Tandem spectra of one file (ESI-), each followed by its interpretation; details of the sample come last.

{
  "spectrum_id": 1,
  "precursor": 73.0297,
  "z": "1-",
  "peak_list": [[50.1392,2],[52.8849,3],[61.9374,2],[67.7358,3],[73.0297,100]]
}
Best ion formula, uncertain: C3H5O2-. A better scan would help confirm this. tR 1.9 min. CE 40.

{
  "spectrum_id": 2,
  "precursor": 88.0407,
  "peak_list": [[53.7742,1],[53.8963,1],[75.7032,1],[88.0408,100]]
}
Best ion formula, uncertain: C3H6NO2-. A better scan would help confirm this. tR 1.8 min. CE 40.

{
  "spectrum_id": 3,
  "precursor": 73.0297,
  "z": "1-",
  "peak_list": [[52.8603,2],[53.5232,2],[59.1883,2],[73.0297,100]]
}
Ion formula C3H5O2-; adduct and structure open. A better scan would help confirm this. tR 1.4 min. CE 40.

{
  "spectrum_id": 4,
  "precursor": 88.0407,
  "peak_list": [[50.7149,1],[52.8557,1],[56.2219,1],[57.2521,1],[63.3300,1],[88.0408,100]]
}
Best ion formula, uncertain: C3H6NO2-. A better scan would help confirm this. tR 1.4 min. CE 40.

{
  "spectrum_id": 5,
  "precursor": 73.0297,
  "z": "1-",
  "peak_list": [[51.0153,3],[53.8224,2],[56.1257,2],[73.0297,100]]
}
Ion formula C3H5O2-; adduct and structure open. A better scan would help confirm this. tR 1.2 min. CE 40.

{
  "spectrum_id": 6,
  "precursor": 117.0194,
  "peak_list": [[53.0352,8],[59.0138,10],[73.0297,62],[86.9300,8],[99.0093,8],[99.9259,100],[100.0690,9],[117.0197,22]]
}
Ion formula C4H5O4-; adduct and structure open. The spectrum may be mixed. tR 1.7 min. CE 40.

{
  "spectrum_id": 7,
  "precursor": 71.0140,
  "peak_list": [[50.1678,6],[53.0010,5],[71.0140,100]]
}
Best ion formula, uncertain: C3H3O2-. A better scan would help confirm this. tR 1.7 min. CE 40.

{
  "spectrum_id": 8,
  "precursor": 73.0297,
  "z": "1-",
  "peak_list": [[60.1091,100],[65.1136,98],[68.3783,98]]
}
Ion formula C3H5O2-; adduct and structure open. A better scan would help confirm this. Much of the strong signal is not assigned to this ion. tR 1.3 min. CE 40.

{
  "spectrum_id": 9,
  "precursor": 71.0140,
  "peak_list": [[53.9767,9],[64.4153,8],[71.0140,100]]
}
Ion formula C3H3O2-; adduct and structure open. Possibly formed in the source. tR 1.3 min. CE 40.

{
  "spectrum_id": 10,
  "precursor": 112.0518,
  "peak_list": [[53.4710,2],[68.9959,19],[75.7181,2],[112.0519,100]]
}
Best ion formula, uncertain: C4H6N3O-. A better scan would help confirm this. tR 1.3 min. CE 40.

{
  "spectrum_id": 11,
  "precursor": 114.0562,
  "peak_list": [[66.0349,2,"C4H4N- (CH4O2 lost)"],[66.0624,2],[68.9301,2],[71.0141,2,"C3H3O2- (C2H5N lost)"],[114.0563,100,"precursor"]]
}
Ion C5H8NO2-, likely [M-H]- of C5H9NO2; structure open. tR 1.5 min. CE 40.

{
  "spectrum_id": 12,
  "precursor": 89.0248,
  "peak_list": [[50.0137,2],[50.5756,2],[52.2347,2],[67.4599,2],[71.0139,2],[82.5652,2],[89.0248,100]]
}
Ion C3H5O3-, likely [M-H]- of C3H6O3; structure open. tR 1.6 min. CE 40.

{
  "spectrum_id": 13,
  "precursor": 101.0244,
  "peak_list": [[52.0507,28],[53.9218,27],[57.0343,39,"C3H5O- (CO2 lost)"],[59.0137,100,"C2H3O2- (C2H2O lost)"],[60.0171,68],[73.0296,63,"C3H5O2- (CO lost)"],[73.0444,33],[101.0246,46,"precursor"]]
}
Ion formula C4H5O3-; adduct and structure open. A better scan would help confirm this. tR 1.6 min. CE 40.

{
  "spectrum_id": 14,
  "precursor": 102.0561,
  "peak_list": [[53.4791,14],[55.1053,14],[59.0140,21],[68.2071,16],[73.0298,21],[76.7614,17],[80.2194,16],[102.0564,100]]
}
Ion C4H8NO2-, likely [M-H]- of C4H9NO2; structure open. The spectrum may be mixed. tR 1.6 min. CE 40.

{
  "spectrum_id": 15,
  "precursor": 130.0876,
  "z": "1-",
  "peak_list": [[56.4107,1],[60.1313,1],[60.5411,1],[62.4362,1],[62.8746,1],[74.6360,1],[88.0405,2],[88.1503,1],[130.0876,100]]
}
Ion formula C6H12NO2-; adduct and structure open. A better scan would help confirm this. tR 1.6 min. CE 40.

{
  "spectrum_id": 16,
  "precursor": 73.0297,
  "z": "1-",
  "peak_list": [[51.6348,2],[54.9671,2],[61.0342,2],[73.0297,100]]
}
Ion formula C3H5O2-; adduct and structure open. A better scan would help confirm this. tR 1.6 min. CE 40.

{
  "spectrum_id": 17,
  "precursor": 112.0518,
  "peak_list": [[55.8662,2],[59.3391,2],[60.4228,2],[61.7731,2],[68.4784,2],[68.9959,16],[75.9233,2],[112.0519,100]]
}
Best ion formula, uncertain: C4H6N3O-. tR 1.5 min. CE 40.

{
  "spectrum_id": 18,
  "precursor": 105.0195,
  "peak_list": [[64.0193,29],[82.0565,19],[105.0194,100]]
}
Ion formula C3H5O4-; adduct and structure open. A better scan would help confirm this. The spectrum may be mixed. tR 1.9 min. CE 40.

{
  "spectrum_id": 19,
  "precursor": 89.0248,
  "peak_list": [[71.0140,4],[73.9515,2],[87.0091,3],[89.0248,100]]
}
Ion C3H5O3-, likely [M-H]- of C3H6O3; structure open. tR 1.4 min. CE 40.

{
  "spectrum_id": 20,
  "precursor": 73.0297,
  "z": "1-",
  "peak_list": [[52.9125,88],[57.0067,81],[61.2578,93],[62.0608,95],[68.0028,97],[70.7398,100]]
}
Ion formula C3H5O2-; adduct and structure open. Much of the strong signal is not assigned to this ion. tR 1.9 min. CE 40.

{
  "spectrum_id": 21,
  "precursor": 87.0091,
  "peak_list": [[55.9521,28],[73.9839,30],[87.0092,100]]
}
Best ion formula, uncertain: C3H3O3-. Possibly formed in the source. tR 1.7 min. CE 40.

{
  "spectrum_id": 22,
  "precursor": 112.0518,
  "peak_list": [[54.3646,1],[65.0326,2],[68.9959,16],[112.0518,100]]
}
Best ion formula, uncertain: C4H6N3O-. A better scan would help confirm this. tR 1.7 min. CE 40.

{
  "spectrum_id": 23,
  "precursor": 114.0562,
  "peak_list": [[71.0140,2,"C3H3O2- (C2H5N lost)"],[71.0503,2,"C4H7O- (HNCO lost)"],[86.0253,2,"C3H4NO2- (C2H4 lost)"],[97.9314,2],[101.8600,2],[104.0123,2],[114.0563,100,"precursor"]]
}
Ion C5H8NO2-, likely [M-H]- of C5H9NO2; structure open. tR 1.9 min. CE 40.

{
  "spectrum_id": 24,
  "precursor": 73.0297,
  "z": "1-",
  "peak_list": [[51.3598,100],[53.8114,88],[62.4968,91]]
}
Ion formula C3H5O2-; adduct and structure open. A better scan would help confirm this. Much of the strong signal is not assigned to this ion. tR 1.5 min. CE 40.

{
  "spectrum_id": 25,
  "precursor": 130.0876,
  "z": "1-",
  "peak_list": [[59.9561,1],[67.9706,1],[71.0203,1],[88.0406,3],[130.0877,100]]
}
Ion formula C6H12NO2-; adduct and structure open. tR 1.4 min. CE 40.

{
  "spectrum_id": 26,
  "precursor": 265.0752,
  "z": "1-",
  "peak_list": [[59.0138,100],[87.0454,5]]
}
Ranked ion formulas (unconfirmed): C10H17O6S- (79% of fragment height); C13H14ClN2O2- (79% of fragment height); C12H14N2O3P- (79% of fragment height). Top candidate: [M-H]- of C10H18O6S. If C10H17O6S-: fragments: 87.0454 C4H7O2-, 59.0138 C2H3O2-. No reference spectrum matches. tR 1.6 min. CE 40.

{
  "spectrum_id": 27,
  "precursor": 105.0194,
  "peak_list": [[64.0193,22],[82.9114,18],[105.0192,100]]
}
Ion formula C3H5O4-; adduct and structure open. A better scan would help confirm this. The spectrum may be mixed. tR 1.4 min. CE 40.

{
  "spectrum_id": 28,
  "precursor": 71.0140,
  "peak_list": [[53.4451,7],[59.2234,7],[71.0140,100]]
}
Ion formula C3H3O2-; adduct and structure open. A better scan would help confirm this. tR 1.5 min. CE 40.

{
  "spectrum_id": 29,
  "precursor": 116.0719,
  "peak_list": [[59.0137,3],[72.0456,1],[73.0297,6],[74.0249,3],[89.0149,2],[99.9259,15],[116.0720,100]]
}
Ion formula C5H10NO2-; adduct and structure open. tR 1.6 min. CE 40.

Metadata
Sample origin: Mus musculus
Instrument: Thermo Q Exactive Plus Orbitrap
Time: 16 hours
Material: bone marrow-derived macrophages
Genotype: wild type
Treatment: IL-4
Dose: 20 ng/mL
Dataset: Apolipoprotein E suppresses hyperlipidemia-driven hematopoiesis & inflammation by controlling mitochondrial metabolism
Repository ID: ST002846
